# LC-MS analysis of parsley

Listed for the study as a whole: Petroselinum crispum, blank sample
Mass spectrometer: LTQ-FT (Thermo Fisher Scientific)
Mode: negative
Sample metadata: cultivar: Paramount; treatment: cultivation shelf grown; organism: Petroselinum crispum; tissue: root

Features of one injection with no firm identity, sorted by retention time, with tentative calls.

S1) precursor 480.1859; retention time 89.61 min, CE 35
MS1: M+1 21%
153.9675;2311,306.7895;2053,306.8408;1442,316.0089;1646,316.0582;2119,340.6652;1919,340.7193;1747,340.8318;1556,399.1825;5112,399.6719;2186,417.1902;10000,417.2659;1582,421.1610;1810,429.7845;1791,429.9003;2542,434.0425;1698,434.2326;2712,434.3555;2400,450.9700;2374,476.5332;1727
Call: Candidate ion formulas, none certain: C23H30NO10- (score 0.18, explains 22%).

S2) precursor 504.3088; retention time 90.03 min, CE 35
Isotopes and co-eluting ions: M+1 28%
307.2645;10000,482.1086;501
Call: Candidate ion formulas, none certain: C25H47NO7P- (score 0.60, explains 43%). If right, neutral C25H48NO7P, [M-H]-.

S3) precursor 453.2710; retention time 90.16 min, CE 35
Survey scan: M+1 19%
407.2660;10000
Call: Candidate ion formulas, none certain: C21H41O10- (score 0.63, explains 77%); C22H37N4O6- (score 0.34, explains 77%). Neutral losses: CH2O2 to 407.2660.

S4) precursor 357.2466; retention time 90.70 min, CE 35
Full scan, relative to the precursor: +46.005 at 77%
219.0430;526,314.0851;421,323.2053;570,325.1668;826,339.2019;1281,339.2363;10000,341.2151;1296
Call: Candidate ion formulas, none certain: C20H37O3S- (score 0.37, explains 33%). Neutral losses: H2O to 339.2363.

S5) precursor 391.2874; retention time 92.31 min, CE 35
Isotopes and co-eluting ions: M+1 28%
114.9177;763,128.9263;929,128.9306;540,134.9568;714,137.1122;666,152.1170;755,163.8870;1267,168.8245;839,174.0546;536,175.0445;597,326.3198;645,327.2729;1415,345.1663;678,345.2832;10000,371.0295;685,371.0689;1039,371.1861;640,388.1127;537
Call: Neutral losses: CH2O2 to 345.2832, CH2O2 + H2O to 327.2729.

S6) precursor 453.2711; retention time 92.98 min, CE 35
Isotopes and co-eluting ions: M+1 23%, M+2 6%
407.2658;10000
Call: Candidate ion formulas, none certain: C21H41O10- (score 0.66, explains 65%); C22H37N4O6- (score 0.34, explains 71%). Neutral losses: CH2O2 to 407.2658.

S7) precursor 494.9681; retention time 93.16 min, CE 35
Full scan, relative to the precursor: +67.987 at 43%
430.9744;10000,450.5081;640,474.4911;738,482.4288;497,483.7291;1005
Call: Likely inorganic or metal-containing ion. (p = 0.65)

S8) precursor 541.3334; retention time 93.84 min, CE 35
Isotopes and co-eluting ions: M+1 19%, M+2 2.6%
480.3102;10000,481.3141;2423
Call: Best ion formula, uncertain: C25H51NO9P-. The selected precursor is its M+1 isotope peak. (p = 0.74)

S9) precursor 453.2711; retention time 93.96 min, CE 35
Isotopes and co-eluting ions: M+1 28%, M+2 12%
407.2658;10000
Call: Candidate ion formulas, none certain: C22H37N4O6- (score 0.67, explains 70%). Neutral losses: CH2O2 to 407.2658.

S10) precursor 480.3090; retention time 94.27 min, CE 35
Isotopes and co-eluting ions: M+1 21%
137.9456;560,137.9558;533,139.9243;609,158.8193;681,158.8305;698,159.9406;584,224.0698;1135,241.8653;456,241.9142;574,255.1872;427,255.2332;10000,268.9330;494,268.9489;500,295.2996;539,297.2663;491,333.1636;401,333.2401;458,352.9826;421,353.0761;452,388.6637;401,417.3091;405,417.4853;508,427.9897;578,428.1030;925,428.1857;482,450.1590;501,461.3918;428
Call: Best ion formula, uncertain: C23H47NO7P-. Class: Glycerophospholipids. (p = 0.64).
Ranked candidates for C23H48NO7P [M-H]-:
- CCCCCCCCCCCCCCCC(=O)OCC(O)COP(=O)(O)OCCN(C)C, p=23%
- CCCCCCCCCCCCCCCC(=O)OC(COCC)COP(=O)(O)OCCN, p=7%
- not listed, p=70%
Annotated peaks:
- 295.2996 C20H39O- (loss of C3H8NO6P)
- 255.2332 C16H31O2-
- 224.0698 C7H15NO5P-

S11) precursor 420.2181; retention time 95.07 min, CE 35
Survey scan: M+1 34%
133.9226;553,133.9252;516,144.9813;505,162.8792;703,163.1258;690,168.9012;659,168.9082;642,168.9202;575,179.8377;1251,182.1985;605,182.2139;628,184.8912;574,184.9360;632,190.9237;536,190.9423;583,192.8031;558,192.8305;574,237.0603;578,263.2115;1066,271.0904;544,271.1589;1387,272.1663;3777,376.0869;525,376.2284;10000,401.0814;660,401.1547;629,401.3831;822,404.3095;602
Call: Best ion formula, uncertain: C26H30NO4-. (p = 0.81).
Annotated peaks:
- 376.2284 C25H30NO2- (loss of CO2)
- 272.1663 C17H22NO2- (loss of C9H8O2)
- 271.1589 C17H21NO2-•

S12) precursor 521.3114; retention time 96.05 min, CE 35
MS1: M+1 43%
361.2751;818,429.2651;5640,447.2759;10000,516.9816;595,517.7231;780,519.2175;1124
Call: Candidate ion formulas, none certain: C29H45O8- (score 0.82, explains 42%). If right, neutral C29H46O8, [M-H]-. If C29H45O8-: main product ions: 447.2759 C26H39O6-, 429.2651 C26H37O5-, 361.2751 C23H37O3-.

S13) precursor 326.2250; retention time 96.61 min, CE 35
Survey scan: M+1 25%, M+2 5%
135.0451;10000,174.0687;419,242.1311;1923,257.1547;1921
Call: Candidate ion formulas, none certain: C18H33NO2P- (score 0.18, explains 79%).

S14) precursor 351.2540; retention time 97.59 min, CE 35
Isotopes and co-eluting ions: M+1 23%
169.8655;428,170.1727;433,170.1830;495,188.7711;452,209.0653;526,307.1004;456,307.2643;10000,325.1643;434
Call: Ion C21H35O4-, likely [M-H]- of C21H36O4; structure open. (p = 0.81).
Ranked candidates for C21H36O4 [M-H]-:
- 2-(hexadec-7-enyl)-3-itaconic acid, C=C(C(=O)O)C(CCCCCCC=CCCCCCCCC)C(=O)O, p=13%
- 2-[(Z)-hexadec-7-enyl]-3-methylbut-2-enedioic acid, CCCCCCCCC=CCCCCCCC(C(=O)O)=C(C)C(=O)O, p=8%
- 2-hexadec-4-enyl-3-methylidenebutanedioic acid, C=C(C(=O)O)C(CCCC=CCCCCCCCCCCC)C(=O)O, p=3%
- not listed, p=76%
Annotated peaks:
- 307.2643 C20H35O2- (loss of CO2)

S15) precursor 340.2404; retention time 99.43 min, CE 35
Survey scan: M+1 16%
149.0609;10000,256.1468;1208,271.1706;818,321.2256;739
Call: Candidate ion formulas, none certain: C19H35NO2P- (score 0.24, explains 85%).

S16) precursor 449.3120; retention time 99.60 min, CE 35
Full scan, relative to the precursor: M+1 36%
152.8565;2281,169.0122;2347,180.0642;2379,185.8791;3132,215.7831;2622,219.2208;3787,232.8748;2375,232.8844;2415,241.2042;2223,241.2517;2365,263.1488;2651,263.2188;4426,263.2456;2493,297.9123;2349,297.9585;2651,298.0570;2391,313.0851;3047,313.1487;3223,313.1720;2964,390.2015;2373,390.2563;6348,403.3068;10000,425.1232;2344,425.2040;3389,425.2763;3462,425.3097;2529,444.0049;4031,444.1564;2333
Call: Best ion formula, uncertain: C23H45O8-. Much of the strong signal is not assigned to this ion.

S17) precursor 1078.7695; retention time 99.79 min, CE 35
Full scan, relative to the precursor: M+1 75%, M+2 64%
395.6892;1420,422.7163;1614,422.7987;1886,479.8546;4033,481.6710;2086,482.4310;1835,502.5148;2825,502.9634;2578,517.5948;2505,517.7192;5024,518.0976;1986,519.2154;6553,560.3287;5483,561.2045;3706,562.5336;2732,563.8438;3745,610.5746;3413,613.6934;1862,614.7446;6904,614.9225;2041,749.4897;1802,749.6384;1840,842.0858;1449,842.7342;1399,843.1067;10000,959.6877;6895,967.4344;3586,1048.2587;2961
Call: Best ion formula, uncertain: C61H109NO12P-. Much of the strong signal is not assigned to this ion.

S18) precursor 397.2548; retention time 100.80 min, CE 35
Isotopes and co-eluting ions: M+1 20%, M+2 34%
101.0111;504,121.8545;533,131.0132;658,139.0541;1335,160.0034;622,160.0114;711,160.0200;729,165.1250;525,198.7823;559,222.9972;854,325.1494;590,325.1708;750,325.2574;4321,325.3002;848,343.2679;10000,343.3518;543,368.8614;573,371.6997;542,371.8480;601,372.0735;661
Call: Candidate ion formulas, none certain: C20H42ClO3S- (score 0.10, explains 39%).

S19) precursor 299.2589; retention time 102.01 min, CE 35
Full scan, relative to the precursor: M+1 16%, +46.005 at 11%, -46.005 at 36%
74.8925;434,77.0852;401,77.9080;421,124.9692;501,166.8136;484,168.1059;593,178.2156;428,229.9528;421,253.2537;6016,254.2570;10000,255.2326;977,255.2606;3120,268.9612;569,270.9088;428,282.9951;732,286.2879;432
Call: Best ion formula, uncertain: C18H35O3-. Much of the strong signal is not assigned to this ion.
